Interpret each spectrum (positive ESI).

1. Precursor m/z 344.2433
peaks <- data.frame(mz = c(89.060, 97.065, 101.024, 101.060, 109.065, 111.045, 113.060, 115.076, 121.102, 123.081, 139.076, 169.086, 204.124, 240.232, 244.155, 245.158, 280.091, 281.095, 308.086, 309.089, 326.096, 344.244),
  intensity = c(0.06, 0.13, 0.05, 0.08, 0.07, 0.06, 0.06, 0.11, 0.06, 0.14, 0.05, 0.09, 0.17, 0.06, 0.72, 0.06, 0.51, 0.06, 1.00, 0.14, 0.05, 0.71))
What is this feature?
Small ions: 123.081 C8H11O+, 121.102 C9H13+, 115.076 C6H11O2+, 113.060 C6H9O2+, 111.045 C6H7O2+, 109.065 C7H9O+, 101.060 C5H9O2+, 101.024 C4H5O3+, 97.065 C6H9O+, 89.060 C4H9O2+. RT = 569 s

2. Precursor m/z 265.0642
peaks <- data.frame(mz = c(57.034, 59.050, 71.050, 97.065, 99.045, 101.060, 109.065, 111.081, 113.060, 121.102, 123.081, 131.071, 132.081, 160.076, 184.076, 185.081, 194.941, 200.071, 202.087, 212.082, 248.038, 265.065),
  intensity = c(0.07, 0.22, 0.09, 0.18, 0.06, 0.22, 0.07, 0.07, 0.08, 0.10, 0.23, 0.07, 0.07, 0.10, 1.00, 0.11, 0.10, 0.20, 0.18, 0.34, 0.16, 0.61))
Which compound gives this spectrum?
Neutral losses: NH3 to 248.038. Small ions: 132.081 C9H10N+, 123.081 C8H11O+, 121.102 C9H13+, 113.060 C6H9O2+, 111.081 C7H11O+, 109.065 C7H9O+, 101.060 C5H9O2+, 99.045 C5H7O2+, 97.065 C6H9O+, 71.050 C4H7O+, 59.050 C3H7O+, 57.034 C3H5O+. RT = 567 s

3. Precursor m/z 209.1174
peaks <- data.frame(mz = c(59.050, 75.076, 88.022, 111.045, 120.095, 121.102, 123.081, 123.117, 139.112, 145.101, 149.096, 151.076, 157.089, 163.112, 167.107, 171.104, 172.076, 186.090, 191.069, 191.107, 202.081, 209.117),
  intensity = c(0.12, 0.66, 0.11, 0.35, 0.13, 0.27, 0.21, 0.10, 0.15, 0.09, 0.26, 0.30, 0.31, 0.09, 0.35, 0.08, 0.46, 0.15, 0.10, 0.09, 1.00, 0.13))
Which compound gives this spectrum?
Ion formula C12H17O3+; adduct and structure open. Much of the strong signal is not assigned to this ion. RT = 567 s

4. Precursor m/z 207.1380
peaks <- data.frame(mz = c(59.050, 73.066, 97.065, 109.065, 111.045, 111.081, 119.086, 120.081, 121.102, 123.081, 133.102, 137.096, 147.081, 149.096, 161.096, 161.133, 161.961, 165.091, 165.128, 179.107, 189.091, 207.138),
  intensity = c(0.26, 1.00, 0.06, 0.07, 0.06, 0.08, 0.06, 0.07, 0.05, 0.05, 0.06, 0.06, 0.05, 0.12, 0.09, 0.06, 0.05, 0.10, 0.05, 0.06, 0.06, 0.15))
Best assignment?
Tentative composition C13H19O2+. The call may need more than this one scan. (p = 0.83). RT = 568 s.
Fragment ions: 59.050 C3H7O+ | 73.066 C4H9O+ | 97.065 C6H9O+ | 109.065 C7H9O+ | 111.045 C6H7O2+ | 111.081 C7H11O+ | 119.086 C9H11+ | 121.102 C9H13+ | 123.081 C8H11O+ | 133.102 C10H13+ | 137.096 C9H13O+ | 147.081 C10H11O+ | 149.096 C10H13O+ | 161.096 C11H13O+ | 161.133 C12H17+ | 165.091 C10H13O2+ | 165.128 C11H17O+ | 179.107 C11H15O2+ | 207.138 C13H19O2+ precursor

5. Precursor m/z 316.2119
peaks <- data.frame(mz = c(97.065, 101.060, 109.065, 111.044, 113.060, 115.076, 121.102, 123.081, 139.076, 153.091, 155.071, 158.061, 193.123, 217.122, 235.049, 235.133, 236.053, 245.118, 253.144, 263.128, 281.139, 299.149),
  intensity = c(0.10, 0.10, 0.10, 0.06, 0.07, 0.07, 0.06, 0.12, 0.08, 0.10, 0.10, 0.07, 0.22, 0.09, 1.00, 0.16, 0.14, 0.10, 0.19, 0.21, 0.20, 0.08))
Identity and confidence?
Tentative composition C16H30NO5+. The call may need more than this one scan. Much of the strong signal is not assigned to this ion. RT = 568 s

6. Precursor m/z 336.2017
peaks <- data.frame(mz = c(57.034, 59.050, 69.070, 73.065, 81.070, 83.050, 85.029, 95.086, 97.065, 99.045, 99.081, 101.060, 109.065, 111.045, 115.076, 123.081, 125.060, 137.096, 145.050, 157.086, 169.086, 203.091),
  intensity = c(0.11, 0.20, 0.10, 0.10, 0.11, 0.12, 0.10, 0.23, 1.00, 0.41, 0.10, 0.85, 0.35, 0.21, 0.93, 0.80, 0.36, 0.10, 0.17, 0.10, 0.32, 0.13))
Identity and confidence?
Likely formula C15H26O7 ([M+NH4]+, ion C15H30NO7+). (p = 0.89). RT = 567 s.
Fragment ions: 57.034 C3H5O+ | 59.050 C3H7O+ | 69.070 C5H9+ | 73.065 C4H9O+ | 81.070 C6H9+ | 83.050 C5H7O+ | 85.029 C4H5O2+ | 95.086 C7H11+ | 97.065 C6H9O+ | 99.045 C5H7O2+ | 99.081 C6H11O+ | 101.060 C5H9O2+ | 109.065 C7H9O+ | 111.045 C6H7O2+ | 115.076 C6H11O2+ | 123.081 C8H11O+ | 125.060 C7H9O2+ | 137.096 C9H13O+ | 145.050 C6H9O4+ | 157.086 C8H13O3+ | 169.086 C9H13O3+

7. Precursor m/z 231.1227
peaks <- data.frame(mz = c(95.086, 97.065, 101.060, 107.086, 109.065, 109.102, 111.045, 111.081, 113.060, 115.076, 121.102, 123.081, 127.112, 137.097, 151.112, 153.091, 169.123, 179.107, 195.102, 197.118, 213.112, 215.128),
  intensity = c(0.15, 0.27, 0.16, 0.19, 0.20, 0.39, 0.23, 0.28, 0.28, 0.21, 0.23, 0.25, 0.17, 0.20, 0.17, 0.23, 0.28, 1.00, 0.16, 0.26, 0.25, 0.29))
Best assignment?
Tentative composition C11H19O5+. (p = 0.81). RT = 570 s.
Fragment ions: 95.086 C7H11+ | 97.065 C6H9O+ | 101.060 C5H9O2+ | 107.086 C8H11+ | 109.065 C7H9O+ | 109.102 C8H13+ | 111.045 C6H7O2+ | 111.081 C7H11O+ | 113.060 C6H9O2+ | 115.076 C6H11O2+ | 121.102 C9H13+ | 123.081 C8H11O+ | 127.112 C8H15O+ | 137.097 C9H13O+ | 151.112 C10H15O+ | 153.091 C9H13O2+ | 169.123 C10H17O2+ | 195.102 C11H15O3+ | 213.112 C11H17O4+

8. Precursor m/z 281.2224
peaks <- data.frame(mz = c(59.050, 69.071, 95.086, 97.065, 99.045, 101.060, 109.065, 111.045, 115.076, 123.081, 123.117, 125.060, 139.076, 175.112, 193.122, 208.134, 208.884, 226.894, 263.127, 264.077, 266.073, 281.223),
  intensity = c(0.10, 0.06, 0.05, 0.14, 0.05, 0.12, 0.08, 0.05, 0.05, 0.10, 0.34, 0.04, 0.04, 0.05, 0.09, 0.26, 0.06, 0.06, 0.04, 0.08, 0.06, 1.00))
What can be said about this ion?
Tentative composition C16H29N2O2+. (p = 0.57). RT = 568 s.
Fragment ions: 59.050 C3H7O+ | 69.071 C5H9+ | 95.086 C7H11+ | 97.065 C6H9O+ | 99.045 C5H7O2+ | 101.060 C5H9O2+ | 109.065 C7H9O+ | 111.045 C6H7O2+ | 115.076 C6H11O2+ | 123.081 C8H11O+ | 123.117 C9H15+ | 125.060 C7H9O2+ | 139.076 C8H11O2+ | 208.134 C12H18NO2+ | 281.223 C16H29N2O2+ precursor

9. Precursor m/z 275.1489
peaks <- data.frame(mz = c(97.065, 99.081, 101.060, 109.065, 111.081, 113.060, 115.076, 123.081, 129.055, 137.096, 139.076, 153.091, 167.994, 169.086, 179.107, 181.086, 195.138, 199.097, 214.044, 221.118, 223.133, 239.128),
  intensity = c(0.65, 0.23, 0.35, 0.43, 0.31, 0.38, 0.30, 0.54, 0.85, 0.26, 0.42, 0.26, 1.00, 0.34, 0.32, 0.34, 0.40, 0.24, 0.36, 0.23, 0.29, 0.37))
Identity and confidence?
Tentative composition C13H23O6+. This ion alone may not settle the call. (p = 0.79). RT = 568 s.
Fragment ions: 97.065 C6H9O+ | 99.081 C6H11O+ | 101.060 C5H9O2+ | 109.065 C7H9O+ | 111.081 C7H11O+ | 113.060 C6H9O2+ | 115.076 C6H11O2+ | 123.081 C8H11O+ | 129.055 C6H9O3+ | 137.096 C9H13O+ | 139.076 C8H11O2+ | 153.091 C9H13O2+ | 169.086 C9H13O3+ | 179.107 C11H15O2+ | 181.086 C10H13O3+ | 195.138 C12H19O2+ | 199.097 C10H15O4+ | 221.118 C13H17O3+

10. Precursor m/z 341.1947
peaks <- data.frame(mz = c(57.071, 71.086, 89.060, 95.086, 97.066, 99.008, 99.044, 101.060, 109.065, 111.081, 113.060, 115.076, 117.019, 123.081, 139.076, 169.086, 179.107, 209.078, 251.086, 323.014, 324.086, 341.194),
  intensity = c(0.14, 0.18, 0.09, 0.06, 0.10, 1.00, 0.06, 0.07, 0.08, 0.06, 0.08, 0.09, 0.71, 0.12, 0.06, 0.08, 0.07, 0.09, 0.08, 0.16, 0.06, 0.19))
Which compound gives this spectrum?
Small ions: 123.081 C8H11O+, 115.076 C6H11O2+, 113.060 C6H9O2+, 111.081 C7H11O+, 109.065 C7H9O+, 101.060 C5H9O2+, 99.044 C5H7O2+, 99.008 C4H3O3+, 97.066 C6H9O+, 95.086 C7H11+, 89.060 C4H9O2+, 71.086 C5H11+, 57.071 C4H9+. RT = 566 s

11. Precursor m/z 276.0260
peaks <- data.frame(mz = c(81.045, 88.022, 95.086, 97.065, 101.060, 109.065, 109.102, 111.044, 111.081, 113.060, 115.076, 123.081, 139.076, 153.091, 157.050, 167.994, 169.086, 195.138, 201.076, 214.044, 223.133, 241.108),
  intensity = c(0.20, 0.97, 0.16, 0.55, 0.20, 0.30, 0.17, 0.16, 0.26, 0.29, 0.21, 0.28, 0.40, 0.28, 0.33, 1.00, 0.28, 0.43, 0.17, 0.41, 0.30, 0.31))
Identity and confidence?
Small ions: 123.081 C8H11O+, 113.060 C6H9O2+, 111.081 C7H11O+, 111.044 C6H7O2+, 109.065 C7H9O+, 101.060 C5H9O2+, 97.065 C6H9O+, 95.086 C7H11+. RT = 566 s

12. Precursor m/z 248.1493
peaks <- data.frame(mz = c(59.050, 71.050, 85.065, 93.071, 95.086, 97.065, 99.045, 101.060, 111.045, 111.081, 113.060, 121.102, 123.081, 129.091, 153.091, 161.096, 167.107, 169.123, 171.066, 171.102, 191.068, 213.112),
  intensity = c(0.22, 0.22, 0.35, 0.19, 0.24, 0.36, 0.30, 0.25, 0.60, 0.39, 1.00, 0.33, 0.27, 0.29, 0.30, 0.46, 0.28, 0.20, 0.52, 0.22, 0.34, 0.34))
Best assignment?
Tentative composition C11H22NO5+. This ion alone may not settle the call. (p = 0.65). RT = 569 s.
Fragment ions: 59.050 C3H7O+ | 71.050 C4H7O+ | 85.065 C5H9O+ | 93.071 C7H9+ | 95.086 C7H11+ | 97.065 C6H9O+ | 99.045 C5H7O2+ | 101.060 C5H9O2+ | 111.045 C6H7O2+ | 111.081 C7H11O+ | 113.060 C6H9O2+ | 121.102 C9H13+ | 123.081 C8H11O+ | 129.091 C7H13O2+ | 153.091 C9H13O2+ | 167.107 C10H15O2+ | 169.123 C10H17O2+ | 171.066 C8H11O4+

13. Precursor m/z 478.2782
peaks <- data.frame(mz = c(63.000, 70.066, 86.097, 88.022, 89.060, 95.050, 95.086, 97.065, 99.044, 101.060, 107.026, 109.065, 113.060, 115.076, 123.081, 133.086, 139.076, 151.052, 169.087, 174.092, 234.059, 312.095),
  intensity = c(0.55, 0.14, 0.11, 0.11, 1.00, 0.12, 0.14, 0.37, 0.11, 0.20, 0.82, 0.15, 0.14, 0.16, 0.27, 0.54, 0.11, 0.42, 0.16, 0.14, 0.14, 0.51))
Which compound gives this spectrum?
Small ions: 133.086 C6H13O3+, 115.076 C6H11O2+, 113.060 C6H9O2+, 101.060 C5H9O2+, 99.044 C5H7O2+, 97.065 C6H9O+, 95.086 C7H11+, 95.050 C6H7O+, 89.060 C4H9O2+, 86.097 C5H12N+, 70.066 C4H8N+. Often a marker: 133.086 (polyethylene glycol unit), 89.060 (polyethylene glycol unit); isomers are possible. RT = 570 s

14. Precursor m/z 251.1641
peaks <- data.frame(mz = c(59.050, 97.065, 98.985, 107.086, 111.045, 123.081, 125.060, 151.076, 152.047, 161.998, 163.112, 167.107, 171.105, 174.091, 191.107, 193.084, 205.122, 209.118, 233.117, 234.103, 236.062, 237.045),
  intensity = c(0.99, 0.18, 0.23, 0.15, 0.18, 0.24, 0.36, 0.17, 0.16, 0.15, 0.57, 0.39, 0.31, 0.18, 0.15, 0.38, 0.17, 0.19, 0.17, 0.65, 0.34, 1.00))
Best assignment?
Tentative composition C15H23O3+. (p = 0.78). RT = 568 s.
Fragment ions: 59.050 C3H7O+ | 97.065 C6H9O+ | 107.086 C8H11+ | 111.045 C6H7O2+ | 123.081 C8H11O+ | 125.060 C7H9O2+ | 151.076 C9H11O2+ | 152.047 C8H8O3+• | 163.112 C11H15O+ | 167.107 C10H15O2+ | 191.107 C12H15O2+ | 205.122 C13H17O2+ | 209.118 C12H17O3+

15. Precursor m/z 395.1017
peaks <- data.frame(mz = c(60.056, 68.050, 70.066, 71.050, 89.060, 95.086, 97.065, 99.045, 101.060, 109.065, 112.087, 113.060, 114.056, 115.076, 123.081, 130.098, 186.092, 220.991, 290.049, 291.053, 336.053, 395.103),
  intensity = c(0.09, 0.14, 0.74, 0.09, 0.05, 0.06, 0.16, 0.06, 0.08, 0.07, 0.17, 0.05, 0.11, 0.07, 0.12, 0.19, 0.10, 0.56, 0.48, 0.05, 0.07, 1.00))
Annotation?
Small ions: 130.098 C5H12N3O+, 123.081 C8H11O+, 115.076 C6H11O2+, 114.056 C5H8NO2+, 113.060 C6H9O2+, 112.087 C5H10N3+, 109.065 C7H9O+, 101.060 C5H9O2+, 99.045 C5H7O2+, 97.065 C6H9O+, 95.086 C7H11+, 89.060 C4H9O2+, 71.050 C4H7O+, 70.066 C4H8N+, 68.050 C4H6N+. Often a marker: 70.066 (proline immonium); isomers are possible. Tentative formulas, best first: C19H16ClN6O2+, score 0.09. RT = 567 s

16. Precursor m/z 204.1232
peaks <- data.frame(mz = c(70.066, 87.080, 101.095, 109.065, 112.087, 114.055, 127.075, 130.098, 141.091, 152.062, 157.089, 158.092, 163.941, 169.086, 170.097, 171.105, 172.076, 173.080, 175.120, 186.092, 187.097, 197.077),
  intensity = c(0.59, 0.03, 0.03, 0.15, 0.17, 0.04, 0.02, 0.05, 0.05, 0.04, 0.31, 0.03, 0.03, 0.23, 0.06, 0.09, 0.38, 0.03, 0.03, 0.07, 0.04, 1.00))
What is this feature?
Ion formula C9H18NO4+; adduct and structure open. Much of the strong signal is not assigned to this ion. RT = 567 s

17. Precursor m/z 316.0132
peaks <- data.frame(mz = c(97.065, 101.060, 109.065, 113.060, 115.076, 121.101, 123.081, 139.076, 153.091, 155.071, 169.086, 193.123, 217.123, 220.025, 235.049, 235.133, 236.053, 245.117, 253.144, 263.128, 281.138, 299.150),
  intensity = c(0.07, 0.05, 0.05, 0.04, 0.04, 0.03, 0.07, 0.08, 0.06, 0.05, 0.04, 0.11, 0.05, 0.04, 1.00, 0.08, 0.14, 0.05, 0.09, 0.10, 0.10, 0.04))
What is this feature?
Small ions: 109.065 C7H9O+, 101.060 C5H9O2+, 97.065 C6H9O+. RT = 569 s

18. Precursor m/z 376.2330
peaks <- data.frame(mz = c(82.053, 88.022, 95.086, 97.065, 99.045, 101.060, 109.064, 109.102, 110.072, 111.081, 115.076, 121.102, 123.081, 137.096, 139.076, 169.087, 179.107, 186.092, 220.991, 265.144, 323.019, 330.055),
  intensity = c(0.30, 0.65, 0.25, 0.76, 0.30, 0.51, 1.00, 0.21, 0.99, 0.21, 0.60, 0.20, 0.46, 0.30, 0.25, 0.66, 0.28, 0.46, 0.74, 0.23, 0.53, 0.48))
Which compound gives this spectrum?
Small ions: 123.081 C8H11O+, 121.102 C9H13+, 115.076 C6H11O2+, 111.081 C7H11O+, 110.072 C5H8N3+, 109.102 C8H13+, 101.060 C5H9O2+, 99.045 C5H7O2+, 97.065 C6H9O+, 95.086 C7H11+. Often a marker: 110.072 (histidine immonium); isomers are possible. RT = 570 s

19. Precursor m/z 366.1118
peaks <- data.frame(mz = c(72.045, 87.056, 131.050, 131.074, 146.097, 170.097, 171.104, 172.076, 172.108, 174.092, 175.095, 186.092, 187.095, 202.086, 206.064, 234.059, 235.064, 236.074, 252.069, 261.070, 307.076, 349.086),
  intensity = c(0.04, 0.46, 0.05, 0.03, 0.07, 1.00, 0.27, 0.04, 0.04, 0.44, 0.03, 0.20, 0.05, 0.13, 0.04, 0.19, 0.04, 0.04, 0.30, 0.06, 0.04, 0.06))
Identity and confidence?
Probably not a sample metabolite as such: calcium adduct ion, CaC12H25N3O5Cl+. (p = 0.50). RT = 569 s

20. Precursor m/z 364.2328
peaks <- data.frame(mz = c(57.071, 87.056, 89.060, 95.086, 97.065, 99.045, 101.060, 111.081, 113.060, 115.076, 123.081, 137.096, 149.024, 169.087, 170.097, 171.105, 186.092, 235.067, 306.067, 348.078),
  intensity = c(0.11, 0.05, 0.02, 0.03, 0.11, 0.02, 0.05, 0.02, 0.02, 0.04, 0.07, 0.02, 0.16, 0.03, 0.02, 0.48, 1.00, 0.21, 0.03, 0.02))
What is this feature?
Tentative composition C17H34NO7+. This ion alone may not settle the call. (p = 0.64). RT = 567 s.
Fragment ions: 57.071 C4H9+ | 97.065 C6H9O+ | 101.060 C5H9O2+ | 115.076 C6H11O2+ | 123.081 C8H11O+ | 149.024 C8H5O3+ | 186.092 C12H12NO+

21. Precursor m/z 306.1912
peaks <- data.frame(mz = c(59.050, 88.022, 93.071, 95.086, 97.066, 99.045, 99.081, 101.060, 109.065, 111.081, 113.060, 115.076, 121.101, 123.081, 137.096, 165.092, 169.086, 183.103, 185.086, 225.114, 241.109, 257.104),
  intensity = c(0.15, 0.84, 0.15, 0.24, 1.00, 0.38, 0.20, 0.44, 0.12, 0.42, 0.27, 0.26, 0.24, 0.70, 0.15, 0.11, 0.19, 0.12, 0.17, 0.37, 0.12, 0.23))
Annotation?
Tentative composition C14H28NO6+. (p = 0.56). RT = 569 s.
Fragment ions: 59.050 C3H7O+ | 93.071 C7H9+ | 95.086 C7H11+ | 97.066 C6H9O+ | 99.045 C5H7O2+ | 99.081 C6H11O+ | 101.060 C5H9O2+ | 109.065 C7H9O+ | 111.081 C7H11O+ | 113.060 C6H9O2+ | 115.076 C6H11O2+ | 121.101 C9H13+ | 123.081 C8H11O+ | 137.096 C9H13O+ | 165.092 C10H13O2+ | 225.114 C12H17O4+

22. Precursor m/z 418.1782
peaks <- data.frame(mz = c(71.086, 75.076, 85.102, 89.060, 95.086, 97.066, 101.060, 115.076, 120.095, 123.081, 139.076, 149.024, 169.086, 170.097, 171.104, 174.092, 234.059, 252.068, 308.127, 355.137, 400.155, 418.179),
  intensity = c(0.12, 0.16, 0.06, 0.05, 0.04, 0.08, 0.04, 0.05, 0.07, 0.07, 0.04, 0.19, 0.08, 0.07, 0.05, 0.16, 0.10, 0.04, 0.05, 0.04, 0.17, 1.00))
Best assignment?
Small ions: 123.081 C8H11O+, 115.076 C6H11O2+, 101.060 C5H9O2+, 97.066 C6H9O+, 95.086 C7H11+, 89.060 C4H9O2+, 85.102 C6H13+, 71.086 C5H11+. Often a marker: 89.060 (polyethylene glycol unit); isomers are possible. RT = 566 s

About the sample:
Source given for the study: environmental samples
Method: amino acid targeted analysis
Material: fracking fluid
Data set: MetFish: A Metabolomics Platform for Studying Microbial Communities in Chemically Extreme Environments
Tags: metabolomics, high-salt samples, microbial communities
